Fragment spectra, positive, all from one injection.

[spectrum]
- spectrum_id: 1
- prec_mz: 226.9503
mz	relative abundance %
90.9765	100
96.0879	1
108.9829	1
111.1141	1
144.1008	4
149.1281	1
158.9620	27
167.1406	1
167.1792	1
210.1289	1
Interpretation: Likely salt cluster ion: C3HO4F3Na3+. A better scan would help confirm this. Eluted at 9.8 min.

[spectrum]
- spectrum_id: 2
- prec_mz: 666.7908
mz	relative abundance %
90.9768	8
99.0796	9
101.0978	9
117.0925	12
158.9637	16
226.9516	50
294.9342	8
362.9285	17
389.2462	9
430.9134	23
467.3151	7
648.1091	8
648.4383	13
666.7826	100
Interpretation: Reads as inorganic or metal-containing ion. Eluted at 9.9 min.

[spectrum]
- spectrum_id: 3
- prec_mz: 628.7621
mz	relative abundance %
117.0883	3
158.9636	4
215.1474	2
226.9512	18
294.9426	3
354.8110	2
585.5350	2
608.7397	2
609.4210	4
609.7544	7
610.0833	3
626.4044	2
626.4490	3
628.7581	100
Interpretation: Reads as inorganic or metal-containing ion. A better scan would help confirm this. Eluted at 9.4 min.

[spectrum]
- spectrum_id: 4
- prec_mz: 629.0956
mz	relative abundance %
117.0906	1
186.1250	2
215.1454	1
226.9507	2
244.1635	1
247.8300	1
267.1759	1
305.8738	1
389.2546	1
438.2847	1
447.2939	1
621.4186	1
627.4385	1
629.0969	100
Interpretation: Reads as inorganic or metal-containing ion. A better scan would help confirm this. Eluted at 9.5 min.

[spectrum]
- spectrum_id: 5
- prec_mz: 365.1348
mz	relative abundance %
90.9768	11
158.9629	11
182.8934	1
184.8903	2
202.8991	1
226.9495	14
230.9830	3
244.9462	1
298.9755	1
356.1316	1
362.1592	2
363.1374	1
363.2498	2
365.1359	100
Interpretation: Ion formula probably C20H22NaO5+. A better scan would help confirm this. Eluted at 9.6 min.

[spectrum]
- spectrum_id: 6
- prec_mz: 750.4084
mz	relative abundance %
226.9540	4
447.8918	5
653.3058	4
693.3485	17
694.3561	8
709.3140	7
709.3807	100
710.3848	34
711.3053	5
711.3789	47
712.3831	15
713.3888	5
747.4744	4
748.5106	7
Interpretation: Ranked ion formulas (unconfirmed): C39H60NO13+ (score 0.12, explains 62%). Eluted at 9.7 min.

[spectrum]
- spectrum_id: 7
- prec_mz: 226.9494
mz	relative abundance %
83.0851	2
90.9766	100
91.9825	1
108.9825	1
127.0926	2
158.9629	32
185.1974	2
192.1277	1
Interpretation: Reads as inorganic or metal-containing ion. A better scan would help confirm this. Eluted at 9.4 min.

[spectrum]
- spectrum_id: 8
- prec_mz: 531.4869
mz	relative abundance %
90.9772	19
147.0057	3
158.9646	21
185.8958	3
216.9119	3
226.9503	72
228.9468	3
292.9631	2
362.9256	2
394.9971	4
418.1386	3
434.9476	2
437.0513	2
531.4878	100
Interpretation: Ion formula probably C32H64N2NaO2+. Another ion of the same compound would help confirm this. Some main peaks are unassigned, so the spectrum may be mixed. Eluted at 9.7 min.

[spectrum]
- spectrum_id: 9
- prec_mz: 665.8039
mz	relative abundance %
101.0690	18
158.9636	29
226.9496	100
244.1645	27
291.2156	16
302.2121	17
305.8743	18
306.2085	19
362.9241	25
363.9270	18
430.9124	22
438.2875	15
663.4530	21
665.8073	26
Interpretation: Reads as inorganic or metal-containing ion. A better scan would help confirm this. Eluted at 9.9 min.

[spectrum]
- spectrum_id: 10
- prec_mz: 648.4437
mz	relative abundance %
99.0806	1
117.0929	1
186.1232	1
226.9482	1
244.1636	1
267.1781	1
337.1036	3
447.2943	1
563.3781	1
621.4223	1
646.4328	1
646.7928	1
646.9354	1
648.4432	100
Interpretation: By mass alone: 99.0806 C6H11O+. Eluted at 9.8 min.

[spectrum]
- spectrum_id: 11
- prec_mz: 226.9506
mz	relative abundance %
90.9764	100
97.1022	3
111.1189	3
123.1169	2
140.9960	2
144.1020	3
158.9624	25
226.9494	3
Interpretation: Likely salt cluster ion: C3HO4F3Na3+. A better scan would help confirm this. Eluted at 9.3 min.

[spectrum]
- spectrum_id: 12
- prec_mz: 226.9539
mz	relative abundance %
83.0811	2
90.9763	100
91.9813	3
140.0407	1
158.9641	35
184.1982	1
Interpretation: Likely salt cluster ion: C3HO4F3Na3+. Eluted at 9.7 min.

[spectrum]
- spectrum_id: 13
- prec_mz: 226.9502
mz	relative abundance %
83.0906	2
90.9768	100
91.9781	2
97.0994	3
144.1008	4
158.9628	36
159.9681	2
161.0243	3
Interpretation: Likely salt cluster ion: C3HO4F3Na3+. A better scan would help confirm this. Eluted at 9.4 min.

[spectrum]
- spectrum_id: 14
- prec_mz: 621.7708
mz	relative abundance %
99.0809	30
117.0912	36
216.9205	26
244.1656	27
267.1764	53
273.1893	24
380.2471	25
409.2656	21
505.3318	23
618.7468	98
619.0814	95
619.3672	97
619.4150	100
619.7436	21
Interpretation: By mass alone: 117.0912 C6H13O2+, 99.0809 C6H11O+. Eluted at 9.5 min.

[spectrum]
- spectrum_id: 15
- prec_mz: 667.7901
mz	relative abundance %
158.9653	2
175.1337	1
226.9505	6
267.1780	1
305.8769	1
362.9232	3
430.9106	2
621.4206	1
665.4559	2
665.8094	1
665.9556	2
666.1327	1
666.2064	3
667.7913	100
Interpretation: Reads as inorganic or metal-containing ion. A better scan would help confirm this. Eluted at 9.9 min.

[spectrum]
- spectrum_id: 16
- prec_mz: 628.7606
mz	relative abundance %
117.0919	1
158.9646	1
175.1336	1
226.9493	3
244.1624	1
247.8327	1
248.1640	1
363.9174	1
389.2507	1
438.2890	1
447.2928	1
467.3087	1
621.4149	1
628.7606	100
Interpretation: Reads as inorganic or metal-containing ion. A better scan would help confirm this. Eluted at 9.5 min.

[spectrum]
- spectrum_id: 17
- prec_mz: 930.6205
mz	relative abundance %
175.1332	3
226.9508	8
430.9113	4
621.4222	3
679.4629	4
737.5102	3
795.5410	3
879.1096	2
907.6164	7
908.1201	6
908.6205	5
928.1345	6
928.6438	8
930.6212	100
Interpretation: Unassigned. Eluted at 9.6 min.

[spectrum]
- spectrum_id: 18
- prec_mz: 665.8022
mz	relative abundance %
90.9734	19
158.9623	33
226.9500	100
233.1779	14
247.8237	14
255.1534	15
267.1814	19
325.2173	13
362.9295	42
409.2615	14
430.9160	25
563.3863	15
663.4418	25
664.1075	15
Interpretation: Reads as inorganic or metal-containing ion. A better scan would help confirm this. Eluted at 9.9 min.

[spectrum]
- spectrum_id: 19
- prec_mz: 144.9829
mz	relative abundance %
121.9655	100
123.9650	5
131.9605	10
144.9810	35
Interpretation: Reads as inorganic or metal-containing ion. Eluted at 9.8 min.

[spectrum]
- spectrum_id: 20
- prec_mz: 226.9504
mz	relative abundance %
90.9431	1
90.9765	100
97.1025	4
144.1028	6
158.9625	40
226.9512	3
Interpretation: Likely salt cluster ion: C3HO4F3Na3+. A better scan would help confirm this. Eluted at 9.9 min.

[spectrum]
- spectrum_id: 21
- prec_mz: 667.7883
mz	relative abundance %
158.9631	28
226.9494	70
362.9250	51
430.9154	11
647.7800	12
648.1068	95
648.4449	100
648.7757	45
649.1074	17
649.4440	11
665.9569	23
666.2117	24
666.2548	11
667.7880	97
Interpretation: Reads as inorganic or metal-containing ion. A better scan would help confirm this. Eluted at 9.8 min.

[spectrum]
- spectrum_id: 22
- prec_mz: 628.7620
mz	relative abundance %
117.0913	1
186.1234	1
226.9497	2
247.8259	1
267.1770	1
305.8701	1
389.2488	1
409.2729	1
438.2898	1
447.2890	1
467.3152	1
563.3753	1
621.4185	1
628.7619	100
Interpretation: Reads as inorganic or metal-containing ion. A better scan would help confirm this. Eluted at 9.5 min.

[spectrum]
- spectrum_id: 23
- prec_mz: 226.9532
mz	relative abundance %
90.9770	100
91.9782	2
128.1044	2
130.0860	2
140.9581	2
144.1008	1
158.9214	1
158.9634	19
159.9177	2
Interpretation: Likely salt cluster ion: C3HO4F3Na3+. Eluted at 9.5 min.

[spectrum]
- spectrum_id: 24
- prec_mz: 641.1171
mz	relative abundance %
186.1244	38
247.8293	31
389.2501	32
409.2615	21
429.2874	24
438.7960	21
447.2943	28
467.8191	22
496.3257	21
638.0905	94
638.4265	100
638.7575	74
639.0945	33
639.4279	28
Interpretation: Ion formula probably C30H25O16+. A better scan would help confirm this. Some main peaks are unassigned, so the spectrum may be mixed. Eluted at 9.7 min.

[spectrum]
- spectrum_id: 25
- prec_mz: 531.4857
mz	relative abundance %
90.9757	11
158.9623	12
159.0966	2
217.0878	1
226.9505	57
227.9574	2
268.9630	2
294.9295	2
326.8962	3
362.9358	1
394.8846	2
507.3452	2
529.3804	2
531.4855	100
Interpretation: The ion is C32H64N2NaO2+. Another ion of the same compound would help confirm this. Eluted at 9.7 min.

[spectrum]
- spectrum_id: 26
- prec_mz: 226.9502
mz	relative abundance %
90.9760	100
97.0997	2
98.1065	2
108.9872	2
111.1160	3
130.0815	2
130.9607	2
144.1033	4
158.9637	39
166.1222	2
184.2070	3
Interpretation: Likely salt cluster ion: C3HO4F3Na3+. A better scan would help confirm this. Eluted at 9.5 min.

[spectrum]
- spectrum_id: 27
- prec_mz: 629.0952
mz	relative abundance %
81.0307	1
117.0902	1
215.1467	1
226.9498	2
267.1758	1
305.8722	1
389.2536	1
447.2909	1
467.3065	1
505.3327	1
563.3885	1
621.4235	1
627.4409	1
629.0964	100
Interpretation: Reads as inorganic or metal-containing ion. A better scan would help confirm this. Eluted at 9.5 min.

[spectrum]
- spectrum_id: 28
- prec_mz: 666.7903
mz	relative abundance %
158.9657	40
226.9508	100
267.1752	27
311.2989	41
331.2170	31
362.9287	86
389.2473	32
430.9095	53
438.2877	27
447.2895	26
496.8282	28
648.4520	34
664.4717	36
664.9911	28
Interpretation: Reads as inorganic or metal-containing ion. A better scan would help confirm this. Eluted at 9.9 min.

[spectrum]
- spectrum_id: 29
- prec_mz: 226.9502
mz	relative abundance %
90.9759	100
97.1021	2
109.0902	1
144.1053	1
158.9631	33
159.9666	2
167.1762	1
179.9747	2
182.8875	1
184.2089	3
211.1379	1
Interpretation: Likely salt cluster ion: C3H3O6Na4+. A better scan would help confirm this. Eluted at 9.9 min.

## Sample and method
Organism or sample type: Homo sapiens
Mass spectrometer: maXis
Preparation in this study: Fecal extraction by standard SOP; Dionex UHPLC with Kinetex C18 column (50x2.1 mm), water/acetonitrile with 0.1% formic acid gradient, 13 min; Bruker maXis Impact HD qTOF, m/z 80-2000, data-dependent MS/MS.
Material: feces
Project: Danone fermentation study
